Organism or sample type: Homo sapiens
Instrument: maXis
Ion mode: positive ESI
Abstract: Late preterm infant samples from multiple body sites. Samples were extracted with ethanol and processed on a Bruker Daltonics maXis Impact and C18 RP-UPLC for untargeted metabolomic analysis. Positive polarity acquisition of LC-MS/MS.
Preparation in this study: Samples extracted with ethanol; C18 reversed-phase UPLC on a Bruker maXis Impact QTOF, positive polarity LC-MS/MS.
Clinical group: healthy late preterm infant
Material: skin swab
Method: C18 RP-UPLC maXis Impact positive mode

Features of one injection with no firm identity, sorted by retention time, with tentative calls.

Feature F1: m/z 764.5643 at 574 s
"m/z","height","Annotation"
"483.353","9","C31H47O4+"
"425.315","15",""
"367.271","15",""
"309.234","12",""
"291.221","13",""
"233.177","35","C12H25O4+"
"204.156","12",""
"175.135","100","C9H19O3+"
"173.119","8","C9H17O3+"
"166.130","15",""
"157.124","45","C9H17O2+"
"137.109","40",""
"118.096","9",""
"117.092","97","C6H13O2+"
"115.076","46","C6H11O2+"
"108.086","88",""
"99.082","34","C6H11O+"
"87.045","34","C4H7O2+"
Call: Tentatively the lipid PC O-36:6 (C44H78NO7P, [M+H]+). This scan alone may not settle the call. Estimated probability 0.60.

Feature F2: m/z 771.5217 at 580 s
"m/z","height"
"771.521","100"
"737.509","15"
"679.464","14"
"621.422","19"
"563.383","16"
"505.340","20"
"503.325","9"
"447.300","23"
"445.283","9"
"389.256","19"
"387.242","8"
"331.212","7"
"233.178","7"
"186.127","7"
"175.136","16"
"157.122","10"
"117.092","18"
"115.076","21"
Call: No confident formula. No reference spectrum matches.

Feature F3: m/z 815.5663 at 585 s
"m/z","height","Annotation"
"815.566","100","C46H81NaO8P+ precursor"
"795.556","1",""
"737.507","1","C40H75NaO8P+ (loss of C6H6)"
"680.468","1",""
"679.470","2",""
"622.432","1",""
"621.421","2","C34H63NaO6P+ (loss of C12H18O2)"
"564.388","1",""
"563.384","2",""
"505.339","2",""
"448.304","1",""
"447.298","2",""
"389.253","2",""
"331.214","1",""
"186.126","1",""
"175.135","1","C9H19O3+"
"157.105","1",""
"117.092","1","C6H13O2+"
Call: Tentative composition C46H81NaO8P+. This ion alone may not settle the call. Estimated probability 0.61.

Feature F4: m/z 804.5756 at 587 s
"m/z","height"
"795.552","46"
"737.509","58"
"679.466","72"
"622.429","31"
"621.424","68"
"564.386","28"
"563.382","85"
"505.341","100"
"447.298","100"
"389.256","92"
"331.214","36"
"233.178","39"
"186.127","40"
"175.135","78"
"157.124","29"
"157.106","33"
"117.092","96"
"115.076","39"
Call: Fragments with one fitting formula: 157.124 C9H17O2+. No confident formula. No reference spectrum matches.

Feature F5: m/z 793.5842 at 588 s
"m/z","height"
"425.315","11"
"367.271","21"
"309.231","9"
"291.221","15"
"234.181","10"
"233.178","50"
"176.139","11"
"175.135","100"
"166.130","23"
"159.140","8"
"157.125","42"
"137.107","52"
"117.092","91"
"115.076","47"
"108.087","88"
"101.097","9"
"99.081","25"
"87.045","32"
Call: Fragments with one fitting formula: 87.045 C4H7O2+. No confident formula. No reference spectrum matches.

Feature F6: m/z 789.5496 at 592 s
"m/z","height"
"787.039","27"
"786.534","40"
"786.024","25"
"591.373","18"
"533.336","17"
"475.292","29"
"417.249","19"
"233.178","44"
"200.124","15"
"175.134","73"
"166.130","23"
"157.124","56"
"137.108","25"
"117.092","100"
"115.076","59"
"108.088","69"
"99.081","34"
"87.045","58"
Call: Fragments with one fitting formula: 137.108 C8H13N2+, 87.045 C4H7O2+. No confident formula. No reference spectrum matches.

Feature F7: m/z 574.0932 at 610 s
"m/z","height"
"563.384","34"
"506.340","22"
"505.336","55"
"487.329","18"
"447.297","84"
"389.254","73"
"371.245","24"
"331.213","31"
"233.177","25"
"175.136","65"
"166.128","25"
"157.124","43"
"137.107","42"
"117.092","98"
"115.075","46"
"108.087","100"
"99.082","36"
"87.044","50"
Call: Fragments with one fitting formula: 99.082 C6H11O+, 87.044 C4H7O2+. No confident formula. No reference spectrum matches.

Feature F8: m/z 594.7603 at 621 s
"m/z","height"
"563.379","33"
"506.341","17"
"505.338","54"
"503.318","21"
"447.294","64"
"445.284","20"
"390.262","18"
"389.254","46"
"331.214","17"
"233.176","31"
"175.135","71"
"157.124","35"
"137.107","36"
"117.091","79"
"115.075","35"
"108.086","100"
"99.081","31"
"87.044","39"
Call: Fragments with one fitting formula: 87.044 C4H7O2+. No confident formula. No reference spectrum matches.

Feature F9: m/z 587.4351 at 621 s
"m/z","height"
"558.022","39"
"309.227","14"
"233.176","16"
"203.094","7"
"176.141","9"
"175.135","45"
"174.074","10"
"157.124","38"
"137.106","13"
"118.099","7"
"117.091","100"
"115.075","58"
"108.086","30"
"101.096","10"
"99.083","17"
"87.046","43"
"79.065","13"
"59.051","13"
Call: Fragments with one fitting formula: 118.099 C4H12N3O+, 87.046 C4H7O2+, 59.051 C3H7O+. No confident formula. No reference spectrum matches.

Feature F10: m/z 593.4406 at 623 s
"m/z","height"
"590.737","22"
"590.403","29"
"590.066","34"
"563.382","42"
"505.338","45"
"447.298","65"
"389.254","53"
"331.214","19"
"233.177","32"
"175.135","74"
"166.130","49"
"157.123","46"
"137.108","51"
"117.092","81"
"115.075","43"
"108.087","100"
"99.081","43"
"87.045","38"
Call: Fragments with one fitting formula: 87.045 C4H7O2+. No confident formula. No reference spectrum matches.

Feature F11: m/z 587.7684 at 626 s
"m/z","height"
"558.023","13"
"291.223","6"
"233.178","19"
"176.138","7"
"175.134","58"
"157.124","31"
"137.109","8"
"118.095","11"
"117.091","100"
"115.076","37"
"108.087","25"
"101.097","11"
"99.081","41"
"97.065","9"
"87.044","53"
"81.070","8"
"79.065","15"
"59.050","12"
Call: Fragments with one fitting formula: 157.124 C9H17O2+, 137.109 C8H13N2+, 87.044 C4H7O2+, 59.050 C3H7O+. No confident formula. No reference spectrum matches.

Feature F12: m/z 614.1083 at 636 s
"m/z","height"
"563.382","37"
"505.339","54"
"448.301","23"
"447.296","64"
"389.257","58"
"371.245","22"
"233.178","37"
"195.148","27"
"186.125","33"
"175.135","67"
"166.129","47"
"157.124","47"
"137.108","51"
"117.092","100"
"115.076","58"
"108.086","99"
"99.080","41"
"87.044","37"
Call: Fragments with one fitting formula: 137.108 C8H13N2+, 87.044 C4H7O2+. No confident formula. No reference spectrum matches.

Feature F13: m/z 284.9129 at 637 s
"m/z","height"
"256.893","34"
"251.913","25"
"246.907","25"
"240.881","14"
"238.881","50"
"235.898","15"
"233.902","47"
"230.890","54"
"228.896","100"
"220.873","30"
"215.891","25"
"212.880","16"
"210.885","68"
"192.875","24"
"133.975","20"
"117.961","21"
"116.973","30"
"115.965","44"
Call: Likely inorganic or metal-containing ion. Estimated probability 0.80.

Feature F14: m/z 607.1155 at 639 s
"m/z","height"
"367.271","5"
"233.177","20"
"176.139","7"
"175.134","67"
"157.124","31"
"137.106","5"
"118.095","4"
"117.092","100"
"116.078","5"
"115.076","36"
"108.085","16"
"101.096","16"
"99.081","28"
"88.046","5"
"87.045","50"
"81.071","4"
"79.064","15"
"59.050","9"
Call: Fragments with one fitting formula: 87.045 C4H7O2+, 59.050 C3H7O+. No confident formula. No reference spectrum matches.

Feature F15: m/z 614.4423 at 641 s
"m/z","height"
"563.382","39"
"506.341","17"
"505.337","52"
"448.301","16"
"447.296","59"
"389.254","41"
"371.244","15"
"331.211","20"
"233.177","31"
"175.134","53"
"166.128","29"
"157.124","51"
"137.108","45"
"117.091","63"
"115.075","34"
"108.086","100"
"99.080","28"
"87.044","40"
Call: Fragments with one fitting formula: 87.044 C4H7O2+. No confident formula. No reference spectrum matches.

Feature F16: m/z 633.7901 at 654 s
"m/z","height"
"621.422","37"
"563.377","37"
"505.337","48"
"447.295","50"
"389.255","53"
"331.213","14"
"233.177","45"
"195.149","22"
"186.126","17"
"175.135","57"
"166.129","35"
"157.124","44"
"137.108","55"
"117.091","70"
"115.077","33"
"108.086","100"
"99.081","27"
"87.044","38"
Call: Fragments with one fitting formula: 157.124 C9H17O2+, 87.044 C4H7O2+. No confident formula. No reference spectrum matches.

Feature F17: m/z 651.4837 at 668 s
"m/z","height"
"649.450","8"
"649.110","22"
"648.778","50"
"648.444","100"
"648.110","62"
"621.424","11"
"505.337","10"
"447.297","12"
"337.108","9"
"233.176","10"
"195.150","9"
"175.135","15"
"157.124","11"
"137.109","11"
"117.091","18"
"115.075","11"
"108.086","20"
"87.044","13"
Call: Fragments with one fitting formula: 137.109 C8H13N2+, 87.044 C4H7O2+. No confident formula. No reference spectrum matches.

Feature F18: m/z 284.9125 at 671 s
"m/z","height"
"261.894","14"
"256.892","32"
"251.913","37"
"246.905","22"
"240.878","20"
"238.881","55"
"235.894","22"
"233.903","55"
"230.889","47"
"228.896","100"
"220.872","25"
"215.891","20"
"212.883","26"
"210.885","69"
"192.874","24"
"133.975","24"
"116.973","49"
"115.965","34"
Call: Likely inorganic or metal-containing ion. Estimated probability 0.80.

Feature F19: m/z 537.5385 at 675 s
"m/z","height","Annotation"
"537.541","5","C34H69N2O2+ precursor"
"535.327","13",""
"444.813","4",""
"426.801","6",""
"408.791","5",""
"381.802","11",""
"354.815","5",""
"336.805","9",""
"318.797","5",""
"300.313","8",""
"299.308","21","C18H39N2O+"
"283.286","18",""
"282.282","100","C18H36NO+"
"281.298","18","C18H37N2+"
Call: Tentatively N-[2-(hexadecanoylamino)ethyl]hexadecanamide, CCCCCCCCCCCCCCCC(=O)NCCNC(=O)CCCCCCCCCCCCCCC or a related isomer (C34H68N2O2, [M+H]+). Likely class: Fatty Acyls. Estimated probability 0.66.
Ranked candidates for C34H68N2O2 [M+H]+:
- 0.66 N-[2-(hexadecanoylamino)ethyl]hexadecanamide, CCCCCCCCCCCCCCCC(=O)NCCNC(=O)CCCCCCCCCCCCCCC
- 0.34 not listed

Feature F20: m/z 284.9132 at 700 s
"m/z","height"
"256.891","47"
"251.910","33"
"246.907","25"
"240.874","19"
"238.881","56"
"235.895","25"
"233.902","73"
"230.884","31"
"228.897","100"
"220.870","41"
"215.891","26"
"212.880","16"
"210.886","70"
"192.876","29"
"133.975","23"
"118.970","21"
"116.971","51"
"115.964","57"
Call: Likely inorganic or metal-containing ion. Estimated probability 0.80.

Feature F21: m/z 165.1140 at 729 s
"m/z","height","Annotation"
"165.111","9",""
"163.098","20",""
"149.075","5",""
"148.086","40","C8H10N3+ (loss of NH3)"
"147.092","15",""
"136.101","10",""
"125.076","12",""
"124.087","100","C6H10N3+ (loss of C2H3N)"
"123.084","19",""
"122.076","9",""
"118.963","5",""
"109.080","6",""
"107.060","12","C6H7N2+ (loss of C2H6N2)"
"106.063","11",""
"96.074","5",""
"95.051","7",""
"83.061","40","C4H7N2+ (loss of C4H6N2)"
"79.053","8","C6H7+ (loss of C2H6N4)"
Call: Tentative composition C8H13N4+. Estimated probability 0.80.

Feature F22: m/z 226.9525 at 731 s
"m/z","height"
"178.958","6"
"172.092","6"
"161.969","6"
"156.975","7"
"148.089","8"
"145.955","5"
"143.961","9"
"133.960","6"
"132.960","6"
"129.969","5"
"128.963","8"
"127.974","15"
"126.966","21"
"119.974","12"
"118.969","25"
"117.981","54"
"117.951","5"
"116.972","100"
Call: Likely inorganic or metal-containing ion. Estimated probability 0.80.

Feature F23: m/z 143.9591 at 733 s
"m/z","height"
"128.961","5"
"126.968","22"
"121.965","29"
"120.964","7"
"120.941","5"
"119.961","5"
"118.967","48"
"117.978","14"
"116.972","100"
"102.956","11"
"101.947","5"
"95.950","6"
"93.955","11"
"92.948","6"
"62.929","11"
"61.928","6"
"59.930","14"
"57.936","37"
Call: Likely inorganic or metal-containing ion. Estimated probability 0.80.

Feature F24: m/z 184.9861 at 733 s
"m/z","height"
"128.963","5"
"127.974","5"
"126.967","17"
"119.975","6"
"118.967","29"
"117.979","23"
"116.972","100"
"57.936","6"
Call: Likely inorganic or metal-containing ion. Estimated probability 0.80.

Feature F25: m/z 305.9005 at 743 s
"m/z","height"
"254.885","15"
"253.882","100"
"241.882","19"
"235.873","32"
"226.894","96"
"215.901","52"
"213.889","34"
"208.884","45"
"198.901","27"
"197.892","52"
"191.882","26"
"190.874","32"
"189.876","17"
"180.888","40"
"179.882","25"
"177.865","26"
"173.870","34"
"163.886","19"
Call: Likely inorganic or metal-containing ion. Estimated probability 0.80.

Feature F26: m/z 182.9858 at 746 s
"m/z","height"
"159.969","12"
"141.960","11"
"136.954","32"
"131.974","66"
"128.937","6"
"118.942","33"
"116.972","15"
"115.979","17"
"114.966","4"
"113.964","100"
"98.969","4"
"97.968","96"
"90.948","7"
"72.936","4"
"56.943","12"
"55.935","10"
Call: Likely inorganic or metal-containing ion. Estimated probability 0.80.

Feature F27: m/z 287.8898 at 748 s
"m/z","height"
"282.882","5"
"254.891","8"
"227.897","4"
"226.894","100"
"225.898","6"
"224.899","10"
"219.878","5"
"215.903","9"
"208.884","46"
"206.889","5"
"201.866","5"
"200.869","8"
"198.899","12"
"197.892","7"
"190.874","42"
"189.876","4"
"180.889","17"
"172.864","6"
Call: Likely inorganic or metal-containing ion. Estimated probability 0.80.
